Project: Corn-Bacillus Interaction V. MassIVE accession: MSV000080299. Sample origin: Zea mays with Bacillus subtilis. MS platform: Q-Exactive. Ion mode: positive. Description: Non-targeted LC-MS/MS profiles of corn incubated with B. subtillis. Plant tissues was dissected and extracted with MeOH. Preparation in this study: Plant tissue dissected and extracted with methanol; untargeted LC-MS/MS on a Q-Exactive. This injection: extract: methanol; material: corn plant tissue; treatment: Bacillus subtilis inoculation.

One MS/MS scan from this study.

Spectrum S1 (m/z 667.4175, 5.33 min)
{"peaks": [[346.2067, 21], [345.2039, 100, "C19H30NaO4+"], [184.0741, 23, "C9H12O4+•"], [159.1189, 12], [105.0710, 17], [97.1023, 15], [95.0865, 12, "C7H11+"], [93.0706, 10, "C7H9+"], [83.0864, 13, "C6H11+"], [81.0709, 14, "C6H9+"]]}
Annotation: Ion formula probably C38H60NaO8+. Another ion of the same compound would help confirm this.
